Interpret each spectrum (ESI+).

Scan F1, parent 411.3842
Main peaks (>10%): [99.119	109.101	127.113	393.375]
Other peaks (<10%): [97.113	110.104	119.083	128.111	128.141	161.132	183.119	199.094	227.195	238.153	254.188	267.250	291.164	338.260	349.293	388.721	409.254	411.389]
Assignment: Tentative composition C26H51O3+. Eluted at 8.4 min.
Annotated peaks: 161.132 = C12H17+; 109.101 = C8H13+

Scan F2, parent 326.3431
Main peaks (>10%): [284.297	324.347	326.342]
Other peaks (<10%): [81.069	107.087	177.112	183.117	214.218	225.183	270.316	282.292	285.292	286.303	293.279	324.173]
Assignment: Ion formula C21H44NO+; adduct and structure open. This scan alone may not settle the call. Eluted at 8.4 min.

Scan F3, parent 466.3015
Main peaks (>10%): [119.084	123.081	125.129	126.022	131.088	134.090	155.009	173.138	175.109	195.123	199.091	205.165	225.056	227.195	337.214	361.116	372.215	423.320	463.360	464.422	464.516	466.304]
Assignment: Tentative composition C26H44NO4S+. This scan alone may not settle the call. Eluted at 8.5 min.

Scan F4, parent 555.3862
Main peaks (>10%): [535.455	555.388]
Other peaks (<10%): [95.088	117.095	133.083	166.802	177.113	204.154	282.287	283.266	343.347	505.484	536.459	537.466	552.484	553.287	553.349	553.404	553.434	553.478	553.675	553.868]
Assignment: Ion formula C29H56NaO8+; adduct and structure open. This ion alone may not settle the call. Eluted at 8.5 min.

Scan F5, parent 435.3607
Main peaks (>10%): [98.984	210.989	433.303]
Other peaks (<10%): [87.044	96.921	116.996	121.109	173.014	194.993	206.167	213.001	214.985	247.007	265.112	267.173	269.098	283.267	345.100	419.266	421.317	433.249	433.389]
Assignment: Tentatively Tris(2-ethylhexyl)phosphate, CCCCC(CC)COP(=O)(OCC(CC)CCCC)OCC(CC)CCCC or a related isomer (C24H51O4P, [M+H]+). Likely class: Organic phosphoric acids and derivatives. This scan alone may not settle the call. Eluted at 8.5 min.
Annotated peaks: 98.984 = H4O4P+
Possible structures for C24H51O4P [M+H]+ (probability): 31% Tris(2-ethylhexyl)phosphate, CCCCC(CC)COP(=O)(OCC(CC)CCCC)OCC(CC)CCCC; 3% trioctyl phosphate, CCCCCCCCOP(=O)(OCCCCCCCC)OCCCCCCCC; 66% none of these

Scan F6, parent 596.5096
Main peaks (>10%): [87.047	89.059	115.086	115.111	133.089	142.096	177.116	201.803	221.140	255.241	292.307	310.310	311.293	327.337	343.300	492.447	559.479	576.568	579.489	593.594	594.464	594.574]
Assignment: Small ions: 115.086 C5H11N2O+, 89.059 C4H9O2+. Commonly read as 89.059 (polyethylene glycol unit), though other structures fit. Eluted at 8.5 min.

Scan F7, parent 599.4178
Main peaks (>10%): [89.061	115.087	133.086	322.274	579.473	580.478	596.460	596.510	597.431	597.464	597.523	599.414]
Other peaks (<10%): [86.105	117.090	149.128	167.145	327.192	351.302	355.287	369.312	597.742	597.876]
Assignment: Tentative composition C33H59O9+. This scan alone may not settle the call. Much of the strong signal is not assigned to this ion. Eluted at 8.5 min.

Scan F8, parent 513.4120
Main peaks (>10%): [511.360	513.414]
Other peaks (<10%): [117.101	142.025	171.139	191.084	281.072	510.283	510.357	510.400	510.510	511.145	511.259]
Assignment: Tentative composition C28H58NaO6+. This ion alone may not settle the call. Eluted at 8.5 min.

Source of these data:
Sample origin: Homo sapiens
Acquired on: maXis
Study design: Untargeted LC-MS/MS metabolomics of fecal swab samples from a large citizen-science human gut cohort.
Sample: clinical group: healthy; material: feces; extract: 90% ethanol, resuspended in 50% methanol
Title: AmericanGut3K dataset
